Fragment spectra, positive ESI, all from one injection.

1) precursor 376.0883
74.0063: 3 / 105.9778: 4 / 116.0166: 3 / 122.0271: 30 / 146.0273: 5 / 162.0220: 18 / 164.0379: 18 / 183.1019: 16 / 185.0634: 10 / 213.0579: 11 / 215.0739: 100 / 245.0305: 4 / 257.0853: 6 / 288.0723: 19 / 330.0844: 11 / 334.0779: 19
Losses from the precursor: C2H2O to 334.0779. Ranked ion formulas (unconfirmed): C15H22NO6S2+, score 0.89. If right, neutral C15H21NO6S2, [M+H]+. If C15H22NO6S2+: assigned ions: 334.0779 C13H20NO5S2+, 288.0723 C12H18NO3S2+, 257.0853 C12H17O4S+, 215.0739 C10H15O3S+, 213.0579 C10H13O3S+, 185.0634 C9H13O2S+, 183.1019 C10H15O3+, 164.0379 C5H10NO3S+, 162.0220 C5H8NO3S+, 146.0273 C5H8NO2S+, 122.0271 C3H8NO2S+. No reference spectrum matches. Retention time: 4.1 min.

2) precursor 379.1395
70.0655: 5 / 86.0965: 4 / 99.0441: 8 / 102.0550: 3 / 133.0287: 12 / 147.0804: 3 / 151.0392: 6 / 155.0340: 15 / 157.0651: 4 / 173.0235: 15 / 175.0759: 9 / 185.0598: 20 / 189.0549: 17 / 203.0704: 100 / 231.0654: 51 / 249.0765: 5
Low-mass fragments fit 155.0340 C7H7O4+, 99.0441 C5H7O2+, 70.0655 C4H8N+. No confident formula. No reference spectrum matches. Retention time: 3.8 min.

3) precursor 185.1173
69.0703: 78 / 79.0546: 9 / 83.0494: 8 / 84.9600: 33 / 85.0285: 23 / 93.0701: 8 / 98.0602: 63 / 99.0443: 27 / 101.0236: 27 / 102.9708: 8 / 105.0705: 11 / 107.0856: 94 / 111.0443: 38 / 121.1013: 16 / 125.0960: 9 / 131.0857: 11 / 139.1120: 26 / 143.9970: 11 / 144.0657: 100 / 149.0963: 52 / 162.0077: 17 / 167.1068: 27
The ion is C10H17O3+. Retention time: 4.1 min.
Peak assignments: 69.0703 C5H9+ loss of C5H8O3; 79.0546 C6H7+ loss of C4H10O3; 83.0494 C5H7O+ loss of C5H10O2; 85.0285 C4H5O2+ loss of C6H12O; 93.0701 C7H9+ loss of C3H8O3; 99.0443 C5H7O2+ loss of C5H10O; 101.0236 C4H5O3+ loss of C6H12; 105.0705 C8H9+ loss of C2H8O3; 107.0856 C8H11+ loss of C2H6O3; 111.0443 C6H7O2+ loss of C4H10O; 121.1013 C9H13+ loss of CH2O2 + H2O; 125.0960 C8H13O+ loss of C2H4O2; 131.0857 C10H11+ loss of 3 H2O; 139.1120 C9H15O+ loss of CH2O2; 149.0963 C10H13O+ loss of 2 H2O; 167.1068 C10H15O2+ loss of H2O

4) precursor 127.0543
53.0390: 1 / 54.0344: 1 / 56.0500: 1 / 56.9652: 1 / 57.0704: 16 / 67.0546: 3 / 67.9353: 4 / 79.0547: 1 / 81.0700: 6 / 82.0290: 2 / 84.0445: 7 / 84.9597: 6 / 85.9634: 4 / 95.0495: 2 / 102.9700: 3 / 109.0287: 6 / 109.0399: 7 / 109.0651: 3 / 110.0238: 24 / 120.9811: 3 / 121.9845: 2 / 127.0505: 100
No confident formula. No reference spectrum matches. Retention time: 4.1 min.

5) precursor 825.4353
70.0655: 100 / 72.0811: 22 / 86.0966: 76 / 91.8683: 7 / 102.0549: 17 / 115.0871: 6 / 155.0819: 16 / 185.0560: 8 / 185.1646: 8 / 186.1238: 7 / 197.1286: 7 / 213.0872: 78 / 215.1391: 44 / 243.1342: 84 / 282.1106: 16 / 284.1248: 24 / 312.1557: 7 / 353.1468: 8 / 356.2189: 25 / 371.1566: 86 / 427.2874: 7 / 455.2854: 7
Low-mass fragments fit 155.0819 C7H11N2O2+, 115.0871 C5H11N2O+, 102.0549 C4H8NO2+, 86.0966 C5H12N+, 72.0811 C4H10N+, 70.0655 C4H8N+. No confident formula. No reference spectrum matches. Retention time: 3.2 min.

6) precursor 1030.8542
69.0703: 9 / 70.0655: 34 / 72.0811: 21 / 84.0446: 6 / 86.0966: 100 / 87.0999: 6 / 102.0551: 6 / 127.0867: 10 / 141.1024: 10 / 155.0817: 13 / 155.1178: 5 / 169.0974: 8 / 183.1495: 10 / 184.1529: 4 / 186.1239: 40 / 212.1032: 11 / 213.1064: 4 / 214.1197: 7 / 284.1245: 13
Low-mass fragments fit 169.0974 C8H13N2O2+, 155.0817 C7H11N2O2+, 141.1024 C7H13N2O+, 127.0867 C6H11N2O+, 102.0551 C4H8NO2+, 86.0966 C5H12N+, 84.0446 C4H6NO+, 72.0811 C4H10N+, 70.0655 C4H8N+, 69.0703 C5H9+. No confident formula. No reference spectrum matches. Retention time: 3.0 min.

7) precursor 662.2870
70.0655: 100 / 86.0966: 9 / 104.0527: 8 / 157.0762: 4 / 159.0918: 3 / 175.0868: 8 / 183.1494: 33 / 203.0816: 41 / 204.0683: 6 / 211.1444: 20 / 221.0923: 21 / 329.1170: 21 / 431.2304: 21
Low-mass fragments fit 86.0966 C5H12N+, 70.0655 C4H8N+. No confident formula. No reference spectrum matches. Retention time: 3.6 min.

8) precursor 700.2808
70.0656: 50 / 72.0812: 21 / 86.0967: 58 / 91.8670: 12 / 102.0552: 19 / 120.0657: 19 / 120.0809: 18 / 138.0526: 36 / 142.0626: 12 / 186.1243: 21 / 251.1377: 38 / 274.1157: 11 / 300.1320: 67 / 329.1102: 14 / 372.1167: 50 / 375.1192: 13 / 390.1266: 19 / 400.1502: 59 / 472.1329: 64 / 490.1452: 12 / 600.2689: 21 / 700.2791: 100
Low-mass fragments fit 120.0809 C8H10N+, 120.0657 C4H10NO3+, 102.0552 C4H8NO2+, 86.0967 C5H12N+, 72.0812 C4H10N+, 70.0656 C4H8N+. No confident formula. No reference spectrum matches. Retention time: 3.6 min.

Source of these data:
Study organism: Bacteria
Acquired on: Q Exactive
Treatment: iron added
Strain: JB182
Data set: Cheese culture extracts 20190516
